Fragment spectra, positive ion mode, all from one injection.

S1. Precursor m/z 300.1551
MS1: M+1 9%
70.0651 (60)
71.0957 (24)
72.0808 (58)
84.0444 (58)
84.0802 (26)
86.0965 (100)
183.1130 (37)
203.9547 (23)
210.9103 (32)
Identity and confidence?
Tentative composition C13H22N3O5+. Confidence 0.86. Eluted at 176 s. CE 50.
Fragment ions: 183.1130 C9H15N2O2+ | 86.0965 C5H12N+ | 84.0802 C5H10N+ | 84.0444 C4H6NO+ | 72.0808 C4H10N+ | 70.0651 C4H8N+

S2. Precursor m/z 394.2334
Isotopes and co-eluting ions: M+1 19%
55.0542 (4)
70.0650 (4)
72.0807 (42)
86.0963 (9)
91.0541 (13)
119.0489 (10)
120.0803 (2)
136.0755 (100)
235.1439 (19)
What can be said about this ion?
[M+H]+ of C20H31N3O5; a weak lead is Tyr-Val-Leu, CC(C)CC(NC(=O)C(NC(=O)C(N)Cc1ccc(O)cc1)C(C)C)C(=O)O or something close to it. Confidence 0.52. Eluted at 174 s. CE 50.
Fragment ions: 235.1439 C13H19N2O2+ | 136.0755 C8H10NO+ | 119.0489 C8H7O+ | 91.0541 C7H7+ | 86.0963 C5H12N+ | 72.0807 C4H10N+ | 70.0650 C4H8N+
Chance of each structure for C20H31N3O5 [M+H]+: Tyr-Val-Leu, CC(C)CC(NC(=O)C(NC(=O)C(N)Cc1ccc(O)cc1)C(C)C)C(=O)O: 25% | Tyr-Val-Ile, CCC(C)C(NC(=O)C(NC(=O)C(N)Cc1ccc(O)cc1)C(C)C)C(=O)O: 7% | none of these: 68%

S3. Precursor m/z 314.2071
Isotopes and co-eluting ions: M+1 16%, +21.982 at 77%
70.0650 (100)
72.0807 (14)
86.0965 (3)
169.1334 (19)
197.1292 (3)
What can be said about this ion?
[M+H]+ of C15H27N3O4; a weak lead is Pro-Val-Val, CC(C)C(NC(=O)C(NC(=O)C1CCCN1)C(C)C)C(=O)O or something close to it. Confidence 0.67. Eluted at 173 s. CE 50.
Fragment ions: 169.1334 C9H17N2O+ | 72.0807 C4H10N+ | 70.0650 C4H8N+
Chance of each structure for C15H27N3O4 [M+H]+: Pro-Val-Val, CC(C)C(NC(=O)C(NC(=O)C1CCCN1)C(C)C)C(=O)O: 67% | none of these: 33%

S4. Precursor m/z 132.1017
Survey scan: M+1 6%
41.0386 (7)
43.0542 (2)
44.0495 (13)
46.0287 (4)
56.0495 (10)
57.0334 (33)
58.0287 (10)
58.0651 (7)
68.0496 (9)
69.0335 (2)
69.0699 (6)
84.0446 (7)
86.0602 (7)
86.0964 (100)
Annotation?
Likely Leucine, CC(C)CC(N)C(=O)O or a close isomer (C6H13NO2, [M+H]+). Class: Carboxylic acids and derivatives. Confidence 0.83. Eluted at 173 s. CE 50.
Fragment ions: 86.0964 C5H12N+ (loss of CH2O2) | 86.0602 C4H8NO+ (loss of C2H6O) | 84.0446 C4H6NO+ (loss of C2H8O) | 69.0699 C5H9+ (loss of CH5NO2) | 68.0496 C4H6N+ (loss of C2H8O2) | 58.0651 C3H8N+ (loss of C3H6O2) | 58.0287 C2H4NO+ (loss of C4H10O) | 57.0334 C3H5O+ (loss of C3H9NO) | 56.0495 C3H6N+ (loss of C3H8O2) | 44.0495 C2H6N+ (loss of C4H8O2) | 41.0386 C3H5+ (loss of C3H9NO2)
Chance of each structure for C6H13NO2 [M+H]+: Leucine, CC(C)CC(N)C(=O)O: 83% | none of these: 17%

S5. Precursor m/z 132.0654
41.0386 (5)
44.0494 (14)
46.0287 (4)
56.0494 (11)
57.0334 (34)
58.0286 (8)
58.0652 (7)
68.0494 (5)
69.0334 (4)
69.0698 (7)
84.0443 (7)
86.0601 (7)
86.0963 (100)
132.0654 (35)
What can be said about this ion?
The ion is C5H10NO3+. Some main peaks are unassigned, so the spectrum may be mixed. The spectrum may be mixed. Eluted at 175 s. CE 50.

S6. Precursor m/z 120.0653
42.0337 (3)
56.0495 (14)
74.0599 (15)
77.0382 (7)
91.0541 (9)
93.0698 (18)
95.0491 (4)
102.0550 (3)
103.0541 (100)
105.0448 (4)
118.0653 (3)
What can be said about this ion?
The ion is C4H10NO3+. The spectrum may be mixed. Eluted at 174 s. CE 50.

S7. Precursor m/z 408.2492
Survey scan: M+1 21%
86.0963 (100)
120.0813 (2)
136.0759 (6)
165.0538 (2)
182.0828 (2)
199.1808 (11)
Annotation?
[M+H]+ of C21H33N3O5; a weak lead is Leu-Ile-Tyr, CCC(C)C(NC(=O)C(N)CC(C)C)C(=O)NC(Cc1ccc(O)cc1)C(=O)O or something close to it. Confidence 0.52. Eluted at 173 s. CE 50.
Fragment ions: 199.1808 C11H23N2O+ | 136.0759 C8H10NO+ | 86.0963 C5H12N+
Chance of each structure for C21H33N3O5 [M+H]+: Leu-Leu-Tyr, CC(C)CC(N)C(=O)NC(CC(C)C)C(=O)NC(Cc1ccc(O)cc1)C(=O)O: 16% | Ile-Leu-Tyr, CCC(C)C(N)C(=O)NC(CC(C)C)C(=O)NC(Cc1ccc(O)cc1)C(=O)O: 9% | Leu-Ile-Tyr, CCC(C)C(NC(=O)C(N)CC(C)C)C(=O)NC(Cc1ccc(O)cc1)C(=O)O: 6% | Ile-Ile-Tyr, CCC(C)C(N)C(=O)NC(C(=O)NC(Cc1ccc(O)cc1)C(=O)O)C(C)CC: 4% | none of these: 65%

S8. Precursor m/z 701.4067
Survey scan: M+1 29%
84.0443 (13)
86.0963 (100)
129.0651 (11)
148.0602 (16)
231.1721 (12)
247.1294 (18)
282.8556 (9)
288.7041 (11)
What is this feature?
Tentative composition C32H57N6O11+. Confidence 0.66. Eluted at 174 s. CE 50.
Fragment ions: 231.1721 C14H21N3+• | 148.0602 C5H10NO4+ | 129.0651 C5H9N2O2+ | 86.0963 C5H12N+ | 84.0443 C4H6NO+

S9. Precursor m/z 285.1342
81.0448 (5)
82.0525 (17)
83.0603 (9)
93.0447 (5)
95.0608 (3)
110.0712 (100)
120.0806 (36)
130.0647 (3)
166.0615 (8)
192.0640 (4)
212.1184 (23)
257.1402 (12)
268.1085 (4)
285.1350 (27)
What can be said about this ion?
Likely CYCLO(-HIS-PHE), O=C1NC(Cc2cnc[nH]2)C(=O)NC1Cc1ccccc1 or a close isomer (C15H16N4O2, [M+H]+). Confidence 0.71. Eluted at 171 s. CE 50.
Fragment ions: 285.1350 C15H17N4O2+ precursor | 268.1085 C15H14N3O2+ (loss of NH3) | 257.1402 C14H17N4O+ (loss of CO) | 212.1184 C13H14N3+ (loss of C2H3NO2) | 166.0615 C7H8N3O2+ | 120.0806 C8H10N+ | 110.0712 C5H8N3+ | 93.0447 C5H5N2+ | 83.0603 C4H7N2+ | 81.0448 C4H5N2+
Chance of each structure: CYCLO(-HIS-PHE), O=C1NC(Cc2cnc[nH]2)C(=O)NC1Cc1ccccc1 as [M+H]+: 71% | Phe-his, NC(Cc1ccccc1)C(=O)NC(Cc1cnc[nH]1)C(=O)O as [M+H-H2O]+: 9% | none of these: 20%

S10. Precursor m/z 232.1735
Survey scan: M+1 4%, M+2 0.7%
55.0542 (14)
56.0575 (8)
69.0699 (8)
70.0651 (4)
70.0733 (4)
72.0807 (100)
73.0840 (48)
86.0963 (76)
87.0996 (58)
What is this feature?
[M+H]+ of C11H22N2O3; a weak lead is ValylIsoleucine, CCC(C)C(NC(=O)C(N)C(C)C)C(=O)O or something close to it. Class: Carboxylic acids and derivatives. The selected precursor is its M+1 isotope peak. Confidence 0.51. Eluted at 175 s. CE 50.

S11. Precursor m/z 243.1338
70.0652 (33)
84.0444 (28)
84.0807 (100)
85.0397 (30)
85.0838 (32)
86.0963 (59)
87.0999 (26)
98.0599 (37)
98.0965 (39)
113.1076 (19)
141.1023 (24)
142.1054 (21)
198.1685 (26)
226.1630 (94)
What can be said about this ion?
Likely formula C11H18N2O4 ([M+H]+, ion C11H19N2O4+). Confidence 0.75. The spectrum may be mixed. Eluted at 173 s. CE 50.
Fragment ions: 141.1023 C7H13N2O+ | 113.1076 C6H13N2+ | 98.0965 C6H12N+ | 98.0599 C5H8NO+ | 86.0963 C5H12N+ | 85.0397 C3H5N2O+ | 84.0807 C5H10N+ | 84.0444 C4H6NO+ | 70.0652 C4H8N+

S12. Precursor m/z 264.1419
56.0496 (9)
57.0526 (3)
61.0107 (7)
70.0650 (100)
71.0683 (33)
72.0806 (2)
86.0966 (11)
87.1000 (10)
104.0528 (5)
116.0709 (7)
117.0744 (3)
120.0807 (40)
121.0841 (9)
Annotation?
[M+H]+ of C14H18N2O3; a weak lead is Prolylyphenylalanine, O=C(O)C(Cc1ccccc1)NC(=O)C1CCCN1 or something close to it. Class: Carboxylic acids and derivatives. The selected precursor is its M+1 isotope peak. Confidence 0.63. Eluted at 173 s. CE 50.

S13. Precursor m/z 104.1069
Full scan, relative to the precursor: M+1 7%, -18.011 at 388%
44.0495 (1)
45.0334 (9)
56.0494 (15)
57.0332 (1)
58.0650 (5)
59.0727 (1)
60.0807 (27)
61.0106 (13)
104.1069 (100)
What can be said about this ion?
Likely Choline, C[N+](C)(C)CCO (C5H14NO, [M]+). Class: Organonitrogen compounds. Confidence 0.89. Eluted at 174 s. CE 50.
Fragment ions: 104.1069 C5H14NO+ precursor | 60.0807 C3H10N+ protonated trimethylamine | 58.0650 C3H8N+ dimethyliminium | 56.0494 C3H6N+ (loss of C2H8O) | 45.0334 C2H5O+ (loss of C3H9N) | 44.0495 C2H6N+ (loss of C3H8O)
Chance of each structure for C5H14NO [M]+: Choline, C[N+](C)(C)CCO: 89% | none of these: 11%

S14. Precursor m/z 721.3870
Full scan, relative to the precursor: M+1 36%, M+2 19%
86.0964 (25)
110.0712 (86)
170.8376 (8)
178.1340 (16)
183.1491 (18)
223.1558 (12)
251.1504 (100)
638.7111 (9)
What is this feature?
Tentative composition C36H54N6NaO8+. This ion alone may not settle the call. Confidence 0.72. Eluted at 175 s. CE 50.
Fragment ions: 251.1504 C12H19N4O2+ | 223.1558 C11H19N4O+ | 183.1491 C10H19N2O+ | 178.1340 C10H16N3+ | 110.0712 C5H8N3+ | 86.0964 C5H12N+

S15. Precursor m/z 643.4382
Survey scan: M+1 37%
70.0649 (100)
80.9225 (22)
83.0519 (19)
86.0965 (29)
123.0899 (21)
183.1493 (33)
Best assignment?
Low-mass fragments fit 86.0965 C5H12N+, 70.0649 C4H8N+. Commonly read as 86.0965 (leucine or isoleucine immonium), 70.0649 (proline immonium), though other structures fit. Formula: undetermined. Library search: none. Eluted at 173 s. CE 50.

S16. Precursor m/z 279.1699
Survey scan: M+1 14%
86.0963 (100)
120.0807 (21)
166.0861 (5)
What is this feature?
[M+H]+ of C15H22N2O3; a weak lead is H-Leu-Phe-OH, CC(C)CC(N)C(=O)NC(Cc1ccccc1)C(=O)O or something close to it. Confidence 0.53. Eluted at 174 s. CE 50.
Fragment ions: 166.0861 C9H12NO2+ | 120.0807 C8H10N+ | 86.0963 C5H12N+
Chance of each structure for C15H22N2O3 [M+H]+: H-Leu-Phe-OH, CC(C)CC(N)C(=O)NC(Cc1ccccc1)C(=O)O: 53% | H-Ile-Phe, CCC(C)C(N)C(=O)NC(Cc1ccccc1)C(=O)O: 6% | none of these: 41%

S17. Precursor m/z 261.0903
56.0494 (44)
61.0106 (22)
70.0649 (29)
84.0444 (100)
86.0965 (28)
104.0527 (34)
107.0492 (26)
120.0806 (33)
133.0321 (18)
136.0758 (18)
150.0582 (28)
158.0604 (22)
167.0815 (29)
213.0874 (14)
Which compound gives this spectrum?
[M+H]+ of C10H16N2O4S; a weak lead is PyroGlu-Met, CSCCC(NC(=O)C1CCC(=O)N1)C(=O)O or something close to it. Confidence 0.60. Eluted at 170 s. CE 50.
Fragment ions: 213.0874 C9H13N2O4+ (loss of CH4S) | 167.0815 C8H11N2O2+ (loss of C2H6O2S) | 158.0604 C10H8NO+ | 150.0582 C5H12NO2S+ | 136.0758 C8H10NO+ | 133.0321 C5H9O2S+ | 120.0806 C8H10N+ | 107.0492 C7H7O+ | 104.0527 C4H10NS+ | 86.0965 C5H12N+ | 84.0444 C4H6NO+ | 70.0649 C4H8N+ | 61.0106 C2H5S+ | 56.0494 C3H6N+
Chance of each structure for C10H16N2O4S [M+H]+: PyroGlu-Met, CSCCC(NC(=O)C1CCC(=O)N1)C(=O)O: 24% | none of these: 76%

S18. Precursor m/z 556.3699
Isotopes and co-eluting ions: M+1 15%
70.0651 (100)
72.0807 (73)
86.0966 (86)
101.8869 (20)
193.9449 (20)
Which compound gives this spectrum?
Tentative composition C27H50N5O7+. A better scan would help confirm this. Confidence 0.70. Eluted at 172 s. CE 50.
Fragment ions: 86.0966 C5H12N+ | 72.0807 C4H10N+ | 70.0651 C4H8N+

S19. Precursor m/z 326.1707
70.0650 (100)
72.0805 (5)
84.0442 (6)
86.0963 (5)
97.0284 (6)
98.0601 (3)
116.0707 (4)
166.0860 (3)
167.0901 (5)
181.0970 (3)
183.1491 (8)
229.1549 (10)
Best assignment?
Likely formula C15H23N3O5 ([M+H]+, ion C15H24N3O5+). Confidence 0.77. The spectrum may be mixed. Eluted at 172 s. CE 50.
Fragment ions: 229.1549 C11H21N2O3+ (loss of C4H3NO2) | 183.1491 C10H19N2O+ | 97.0284 C5H5O2+ | 86.0963 C5H12N+ | 84.0442 C4H6NO+ | 72.0805 C4H10N+ | 70.0650 C4H8N+
Chance of each structure for C15H23N3O5 [M+H]+: CC(C)C(NC(=O)C1CCCN1C(=O)C1CCC(=O)N1)C(=O)O (in silico): 10% | none of these: 90%

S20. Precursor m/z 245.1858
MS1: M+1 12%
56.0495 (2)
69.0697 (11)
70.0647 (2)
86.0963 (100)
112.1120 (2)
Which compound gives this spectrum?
[M+H]+ of C12H24N2O3; a weak lead is H-Leu-Ile-OH, CCC(C)C(NC(=O)C(N)CC(C)C)C(=O)O or something close to it. Class: Carboxylic acids and derivatives. Confidence 0.57. Eluted at 171 s. CE 50.
Fragment ions: 86.0963 C5H12N+ | 69.0697 C5H9+

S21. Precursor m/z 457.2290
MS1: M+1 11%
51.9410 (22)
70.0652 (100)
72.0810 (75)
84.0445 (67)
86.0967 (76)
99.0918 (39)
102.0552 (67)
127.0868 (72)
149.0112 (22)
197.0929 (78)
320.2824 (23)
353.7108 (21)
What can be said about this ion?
Low-mass fragments fit 127.0868 C6H11N2O+, 102.0552 C4H8NO2+, 99.0918 C5H11N2+, 86.0967 C5H12N+, 84.0445 C4H6NO+, 72.0810 C4H10N+, 70.0652 C4H8N+. Commonly read as 86.0967 (leucine or isoleucine immonium), 84.0445 (glutamate or glutamine fragment), 70.0652 (proline immonium), though other structures fit. Candidate ion formulas, none certain: C17H35N6NaO5P+ (84% of fragment height). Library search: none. Eluted at 171 s. CE 50.

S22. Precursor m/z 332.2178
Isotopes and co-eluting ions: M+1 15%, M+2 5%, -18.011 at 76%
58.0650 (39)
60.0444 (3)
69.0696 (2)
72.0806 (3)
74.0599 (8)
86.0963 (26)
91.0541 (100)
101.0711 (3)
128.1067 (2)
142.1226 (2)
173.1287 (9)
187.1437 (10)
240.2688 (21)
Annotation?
Likely formula C15H29N3O5 ([M+H]+, ion C15H30N3O5+). A better scan would help confirm this. Confidence 0.92. Eluted at 172 s. CE 50.
Fragment ions: 187.1437 C9H19N2O2+ | 173.1287 C8H17N2O2+ | 91.0541 C7H7+ | 86.0963 C5H12N+ | 74.0599 C3H8NO+ | 58.0650 C3H8N+
Chance of each structure for C15H29N3O5 [M+H]+: Ile-Thr-Val, CCC(C)C(N)C(=O)NC(C(=O)NC(C(=O)O)C(C)C)C(C)O: 45% | Leu-Thr-Val, CC(C)CC(N)C(=O)NC(C(=O)NC(C(=O)O)C(C)C)C(C)O: 7% | none of these: 48%

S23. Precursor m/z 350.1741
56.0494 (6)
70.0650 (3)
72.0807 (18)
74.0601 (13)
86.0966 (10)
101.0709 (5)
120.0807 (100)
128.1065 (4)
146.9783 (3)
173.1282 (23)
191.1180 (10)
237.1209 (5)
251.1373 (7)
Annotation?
Tentative composition C14H28N3O5S+. This spectrum alone may not be enough to confirm it. Confidence 0.53. The spectrum may be mixed. Eluted at 171 s. CE 50.
Fragment ions: 191.1180 C11H15N2O+ | 173.1282 C8H17N2O2+ | 120.0807 C8H10N+ | 101.0709 C4H9N2O+ | 86.0966 C5H12N+ | 74.0601 C3H8NO+ | 72.0807 C4H10N+ | 56.0494 C3H6N+
Chance of each structure for C14H27N3O5S [M+H]+: Thr-Val-Met, CSCCC(NC(=O)C(NC(=O)C(N)C(C)O)C(C)C)C(=O)O: 28% | none of these: 72%

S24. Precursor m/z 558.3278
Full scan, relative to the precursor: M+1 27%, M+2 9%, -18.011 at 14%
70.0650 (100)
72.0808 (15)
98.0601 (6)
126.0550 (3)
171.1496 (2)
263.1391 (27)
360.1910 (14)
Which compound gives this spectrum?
Likely CC(C)C(N)C(=O)NC(C(=O)N1CCCC1C(=O)N1CCCC1C(=O)NC(Cc1ccccc1)C(=O)O)C(C)C or a close isomer (C29H43N5O6, [M+H]+). Confidence 0.78. Eluted at 174 s. CE 50.
Fragment ions: 360.1910 C19H26N3O4+ | 263.1391 C14H19N2O3+ | 98.0601 C5H8NO+ | 72.0808 C4H10N+ | 70.0650 C4H8N+
Chance of each structure for C29H43N5O6 [M+H]+: CC(C)C(N)C(=O)NC(C(=O)N1CCCC1C(=O)N1CCCC1C(=O)NC(Cc1ccccc1)C(=O)O)C(C)C: 78% | none of these: 22%

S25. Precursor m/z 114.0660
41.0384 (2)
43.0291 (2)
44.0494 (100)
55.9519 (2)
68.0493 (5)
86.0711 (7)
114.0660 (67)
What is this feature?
Likely Creatinine, CN1CC(=O)NC1=N (C4H7N3O, [M+H]+). Confidence 0.70. Eluted at 175 s. CE 50.
Fragment ions: 114.0660 C4H8N3O+ precursor | 86.0711 C3H8N3+ (loss of CO) | 44.0494 C2H6N+ (loss of C2H2N2O)
Chance of each structure for C4H7N3O [M+H]+: Creatinine, CN1CC(=O)NC1=N: 70% | none of these: 30%

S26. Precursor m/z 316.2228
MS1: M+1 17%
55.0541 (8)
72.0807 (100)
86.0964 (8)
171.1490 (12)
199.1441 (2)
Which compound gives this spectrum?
Likely CC(C)C(N)C(=O)NC(C(=O)NC(C(=O)O)C(C)C)C(C)C or a close isomer (C15H29N3O4, [M+H]+). Confidence 0.77. Eluted at 174 s. CE 50.
Fragment ions: 171.1490 C9H19N2O+ | 86.0964 C5H12N+ | 72.0807 C4H10N+ | 55.0541 C4H7+
Chance of each structure for C15H29N3O4 [M+H]+: CC(C)C(N)C(=O)NC(C(=O)NC(C(=O)O)C(C)C)C(C)C: 77% | none of these: 23%

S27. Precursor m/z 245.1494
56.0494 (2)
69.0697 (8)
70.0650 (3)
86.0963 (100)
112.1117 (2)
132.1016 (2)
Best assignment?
Likely formula C11H20N2O4 ([M+H]+, ion C11H21N2O4+). Confidence 0.89. The spectrum may be mixed. Eluted at 175 s. CE 50.
Fragment ions: 86.0963 C5H12N+ | 69.0697 C5H9+

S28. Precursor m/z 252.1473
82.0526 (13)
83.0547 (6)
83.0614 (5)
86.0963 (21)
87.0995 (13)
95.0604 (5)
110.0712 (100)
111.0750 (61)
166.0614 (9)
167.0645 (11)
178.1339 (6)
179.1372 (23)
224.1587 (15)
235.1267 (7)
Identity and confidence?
Low-mass fragments fit 110.0712 C5H8N3+, 95.0604 C5H7N2+, 86.0963 C5H12N+. Commonly read as 110.0712 (histidine immonium), 86.0963 (leucine or isoleucine immonium), though other structures fit. Formula: undetermined. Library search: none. The spectrum may be mixed. Eluted at 173 s. CE 50.

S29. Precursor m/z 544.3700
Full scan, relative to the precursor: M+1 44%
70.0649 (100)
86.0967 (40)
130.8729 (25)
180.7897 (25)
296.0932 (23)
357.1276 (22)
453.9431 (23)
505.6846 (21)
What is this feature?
Low-mass fragments fit 86.0967 C5H12N+, 70.0649 C4H8N+. Commonly read as 86.0967 (leucine or isoleucine immonium), 70.0649 (proline immonium), though other structures fit. Formula: undetermined. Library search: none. Eluted at 174 s. CE 50.

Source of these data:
Source: Escherichia coli
Mass spectrometer: Thermo Orbitrap Exploris 240
This injection: material: culture supernatant; time: 4 h; strain: clinical isolate; dose: 4x MIC
Project: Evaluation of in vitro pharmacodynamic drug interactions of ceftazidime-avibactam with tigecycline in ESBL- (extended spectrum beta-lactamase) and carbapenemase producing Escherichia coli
